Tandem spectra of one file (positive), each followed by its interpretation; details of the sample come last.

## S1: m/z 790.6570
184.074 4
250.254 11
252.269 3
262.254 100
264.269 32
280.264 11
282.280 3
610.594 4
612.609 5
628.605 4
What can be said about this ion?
A weak lead: HexCer 42:3;O2, C48H89NO8, [M+H-H2O]+. Elutes at 1347 s.
Peak formulas, by exact mass: 612.609 = C42H78NO+ (loss of C6H10O6); 280.264 = C18H34NO+; 264.269 = C18H34N+; 262.254 = C18H32N+; 250.254 = C17H32N+

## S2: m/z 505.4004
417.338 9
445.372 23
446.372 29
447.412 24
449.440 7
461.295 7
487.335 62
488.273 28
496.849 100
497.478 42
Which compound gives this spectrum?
Tentative composition C30H53N2O4+. This scan alone may not settle the call. Elutes at 1224 s.

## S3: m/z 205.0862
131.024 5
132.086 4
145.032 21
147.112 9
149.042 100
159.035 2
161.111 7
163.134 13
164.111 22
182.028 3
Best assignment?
Tentative composition C12H13O3+. This scan alone may not settle the call. Much of the strong signal is not assigned to this ion. Elutes at 1346 s.

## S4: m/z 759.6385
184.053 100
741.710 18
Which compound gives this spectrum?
Likely the lipid PE-Cer 41:1;O2 (C43H87N2O6P, [M+H]+). Elutes at 1323 s.

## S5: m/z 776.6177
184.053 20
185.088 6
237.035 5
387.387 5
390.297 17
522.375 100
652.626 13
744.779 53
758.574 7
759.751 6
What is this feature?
Tentative composition C43H87NO8P+. Much of the strong signal is not assigned to this ion. Elutes at 1253 s.

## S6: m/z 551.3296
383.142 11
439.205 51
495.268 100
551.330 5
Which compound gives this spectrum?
Likely formula C34H47O4P ([M+H]+, ion C34H48O4P+). Elutes at 1263 s.
Chance of each structure for C34H47O4P [M+H]+: bis(2,4-ditert-butylphenyl) phenyl phosphate, CC(C)(C)c1ccc(OP(=O)(Oc2ccccc2)Oc2ccc(C(C)(C)C)cc2C(C)(C)C)c(C(C)(C)C)c1 28%; CC(C)(C)c1ccc(OP(=O)(Oc2ccc(C(C)(C)C)cc2)Oc2ccc(C(C)(C)C)cc2C(C)(C)C)cc1 (in silico) 3%; other 69%
Peak formulas, by exact mass: 551.330 = C34H48O4P+ precursor; 495.268 = C30H40O4P+ (loss of C4H8); 439.205 = C26H32O4P+ (loss of C8H16); 383.142 = C22H24O4P+ (loss of C12H24)

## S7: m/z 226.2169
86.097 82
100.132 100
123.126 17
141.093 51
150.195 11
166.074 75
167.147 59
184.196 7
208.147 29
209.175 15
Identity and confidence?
Tentative composition C14H28NO+. This scan alone may not settle the call. Elutes at 1347 s.

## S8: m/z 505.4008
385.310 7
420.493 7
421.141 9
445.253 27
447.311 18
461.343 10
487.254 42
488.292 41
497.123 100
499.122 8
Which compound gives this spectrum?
Tentative composition C30H53N2O4+. This scan alone may not settle the call. Elutes at 1140 s.

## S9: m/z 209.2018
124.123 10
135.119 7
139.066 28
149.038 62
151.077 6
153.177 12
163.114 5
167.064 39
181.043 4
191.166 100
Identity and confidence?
Composition C13H25N2+; not identified further. This scan alone may not settle the call. Elutes at 1146 s.

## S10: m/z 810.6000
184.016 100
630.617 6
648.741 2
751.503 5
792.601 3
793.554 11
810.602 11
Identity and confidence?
Tentative composition C46H85NO8P+. This scan alone may not settle the call. Elutes at 1176 s.
Peak formulas, by exact mass: 810.602 = C46H85NO8P+ precursor; 184.016 = C7H7NO3P+

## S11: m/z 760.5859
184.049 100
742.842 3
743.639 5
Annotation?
Composition C42H83NO8P+; not identified further. This scan alone may not settle the call. Elutes at 1250 s.

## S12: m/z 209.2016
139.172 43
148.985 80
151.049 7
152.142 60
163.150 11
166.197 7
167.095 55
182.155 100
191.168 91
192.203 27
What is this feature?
Composition C13H25N2+; not identified further. This scan alone may not settle the call. Elutes at 1357 s.

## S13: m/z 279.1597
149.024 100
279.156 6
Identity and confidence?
Likely formula C16H22O4 ([M+H]+, ion C16H23O4+). Likely class: Benzene and substituted derivatives. Elutes at 1152 s.
Chance of each structure for C16H22O4 [M+H]+: Dibutyl phthalate, CCCCOC(=O)c1ccccc1C(=O)OCCCC 35%; Octyl hydrogen phthalate, CCCCCCCCOC(=O)c1ccccc1C(=O)O 6%; Diisobutyl phthalate, CC(C)COC(=O)c1ccccc1C(=O)OCC(C)C 5%; other 54%
Peak formulas, by exact mass: 149.024 = C8H5O3+ (loss of C8H18O)

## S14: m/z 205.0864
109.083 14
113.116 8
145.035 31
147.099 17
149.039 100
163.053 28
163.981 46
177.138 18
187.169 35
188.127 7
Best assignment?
Tentative composition C12H13O3+. Much of the strong signal is not assigned to this ion. Elutes at 1177 s.

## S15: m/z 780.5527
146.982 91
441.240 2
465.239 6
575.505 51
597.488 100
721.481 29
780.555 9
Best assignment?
Likely formula C42H80NO8P ([M+Na]+, ion C42H80NNaO8P+). Likely class: Glycerophospholipids. Elutes at 1129 s.
Peak formulas, by exact mass: 780.555 = C42H80NNaO8P+ precursor; 721.481 = C39H71NaO8P+ (loss of C3H9N); 575.505 = C37H67O4+; 465.239 = C23H39NaO6P+; 146.982 = C2H5NaO4P+

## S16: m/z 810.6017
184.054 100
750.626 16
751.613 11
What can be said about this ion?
Tentative composition C46H85NO8P+. Much of the strong signal is not assigned to this ion. Elutes at 1225 s.

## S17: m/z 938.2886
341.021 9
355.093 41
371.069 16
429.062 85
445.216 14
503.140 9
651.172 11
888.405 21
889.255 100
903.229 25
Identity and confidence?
Likely siloxane background ion. This scan alone may not settle the call. Elutes at 1216 s.

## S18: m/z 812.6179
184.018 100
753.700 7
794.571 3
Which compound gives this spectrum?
Tentative composition C46H87NO8P+. Much of the strong signal is not assigned to this ion. Elutes at 1282 s.

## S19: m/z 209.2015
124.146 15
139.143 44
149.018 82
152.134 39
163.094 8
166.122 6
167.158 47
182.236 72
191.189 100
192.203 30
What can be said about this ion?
Composition C13H25N2+; not identified further. This scan alone may not settle the call. Elutes at 1280 s.

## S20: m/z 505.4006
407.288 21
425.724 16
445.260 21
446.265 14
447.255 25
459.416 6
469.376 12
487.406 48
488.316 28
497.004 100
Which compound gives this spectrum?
Tentative composition C30H53N2O4+. This scan alone may not settle the call. Elutes at 1320 s.

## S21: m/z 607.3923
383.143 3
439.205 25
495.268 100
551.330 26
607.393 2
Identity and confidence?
Likely formula C38H55O4P ([M+H]+, ion C38H56O4P+). Elutes at 1259 s.
Chance of each structure for C38H55O4P [M+H]+: CC(C)(C)c1ccc(OP(=O)(Oc2ccc(C(C)(C)C)cc2C(C)(C)C)Oc2ccc(C(C)(C)C)cc2C(C)(C)C)cc1 (in silico) 16%; (2-tert-butylphenyl) bis(2,4-ditert-butylphenyl) phosphate, CC(C)(C)c1ccc(OP(=O)(Oc2ccccc2C(C)(C)C)Oc2ccc(C(C)(C)C)cc2C(C)(C)C)c(C(C)(C)C)c1 4%; other 80%
Peak formulas, by exact mass: 607.393 = C38H56O4P+ precursor; 551.330 = C34H48O4P+ (loss of C4H8); 495.268 = C30H40O4P+ (loss of C8H16); 439.205 = C26H32O4P+ (loss of C12H24)

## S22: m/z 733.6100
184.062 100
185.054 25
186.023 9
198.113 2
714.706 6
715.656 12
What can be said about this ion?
Tentative composition C42H86O7P+. This scan alone may not settle the call. Much of the strong signal is not assigned to this ion. Elutes at 1213 s.

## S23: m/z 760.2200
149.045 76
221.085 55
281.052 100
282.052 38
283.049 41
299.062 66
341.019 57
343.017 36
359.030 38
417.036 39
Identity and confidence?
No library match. No formula scored well. By mass alone: 149.045 C5H9O5+. Elutes at 1359 s.

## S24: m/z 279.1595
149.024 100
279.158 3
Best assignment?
Likely formula C16H22O4 ([M+H]+, ion C16H23O4+). Likely class: Benzene and substituted derivatives. Elutes at 1236 s.
Chance of each structure for C16H22O4 [M+H]+: Dibutyl phthalate, CCCCOC(=O)c1ccccc1C(=O)OCCCC 35%; Octyl hydrogen phthalate, CCCCCCCCOC(=O)c1ccccc1C(=O)O 5%; Diisobutyl phthalate, CC(C)COC(=O)c1ccccc1C(=O)OCC(C)C 4%; other 56%
Peak formulas, by exact mass: 279.158 = C16H23O4+ precursor; 149.024 = C8H5O3+ (loss of C8H18O)

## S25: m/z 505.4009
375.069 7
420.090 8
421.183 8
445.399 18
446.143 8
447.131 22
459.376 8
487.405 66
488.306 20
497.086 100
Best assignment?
Tentative composition C30H53N2O4+. This scan alone may not settle the call. Elutes at 1167 s.

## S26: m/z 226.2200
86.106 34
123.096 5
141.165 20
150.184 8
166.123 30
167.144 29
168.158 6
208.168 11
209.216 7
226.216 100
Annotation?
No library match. No formula scored well. Elutes at 1189 s.

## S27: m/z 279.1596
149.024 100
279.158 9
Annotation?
[M+H]+ of C16H22O4; a weak lead is Dibutyl phthalate, CCCCOC(=O)c1ccccc1C(=O)OCCCC or something close to it. Likely class: Benzene and substituted derivatives. Elutes at 1178 s.
Chance of each structure for C16H22O4 [M+H]+: Dibutyl phthalate, CCCCOC(=O)c1ccccc1C(=O)OCCCC 52%; Diisobutyl phthalate, CC(C)COC(=O)c1ccccc1C(=O)OCC(C)C 7%; MEHP, CCCCC(CC)COC(=O)c1ccccc1C(=O)O 5%; other 36%
Peak formulas, by exact mass: 279.158 = C16H23O4+ precursor; 149.024 = C8H5O3+ (loss of C8H18O)

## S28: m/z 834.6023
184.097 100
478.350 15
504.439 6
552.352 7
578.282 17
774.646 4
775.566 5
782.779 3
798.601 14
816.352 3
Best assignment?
Likely the lipid PC 40:6 (C48H84NO8P, [M+H]+). Elutes at 1211 s.
Peak formulas, by exact mass: 775.566 = C46H80O7P+ (loss of C2H5NO); 184.097 = C9H14NO3+

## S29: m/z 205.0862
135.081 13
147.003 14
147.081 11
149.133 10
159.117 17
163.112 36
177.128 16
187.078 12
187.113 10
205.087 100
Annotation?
Tentative composition C12H13O3+. This scan alone may not settle the call. Elutes at 1095 s.

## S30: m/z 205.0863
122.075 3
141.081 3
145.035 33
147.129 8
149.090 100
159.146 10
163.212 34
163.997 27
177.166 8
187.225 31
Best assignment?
Tentative composition C12H13O3+. This scan alone may not settle the call. Much of the strong signal is not assigned to this ion. Elutes at 1240 s.

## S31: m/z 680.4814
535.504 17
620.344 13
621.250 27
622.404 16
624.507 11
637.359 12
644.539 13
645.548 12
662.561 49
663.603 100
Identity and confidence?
Tentative composition C42H67NO4P+. Another ion of the same compound would help confirm this. Elutes at 1260 s.

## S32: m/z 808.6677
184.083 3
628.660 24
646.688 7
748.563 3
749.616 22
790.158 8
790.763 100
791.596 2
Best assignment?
Tentative composition C48H90NO8+. This scan alone may not settle the call. Elutes at 1346 s.

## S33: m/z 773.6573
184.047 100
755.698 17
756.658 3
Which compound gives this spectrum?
Tentative composition C44H90N2O6P+. This scan alone may not settle the call. Elutes at 1356 s.

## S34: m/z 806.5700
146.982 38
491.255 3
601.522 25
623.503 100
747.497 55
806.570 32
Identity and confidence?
Likely the lipid PC 36:3 (C44H82NO8P, [M+Na]+). Elutes at 1163 s.
Peak formulas, by exact mass: 806.570 = C44H82NNaO8P+ precursor; 747.497 = C41H73NaO8P+ (loss of C3H9N); 601.522 = C39H69O4+; 146.982 = C2H5NaO4P+

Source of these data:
Source: Homo sapiens
Acquired on: LTQ Velos ETD
Preparation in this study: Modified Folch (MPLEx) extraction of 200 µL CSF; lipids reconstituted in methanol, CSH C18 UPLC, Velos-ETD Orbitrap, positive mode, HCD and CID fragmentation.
Method: lipidomics LC-MS/MS positive mode
Clinical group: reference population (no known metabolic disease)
Material: cerebrospinal fluid
Title: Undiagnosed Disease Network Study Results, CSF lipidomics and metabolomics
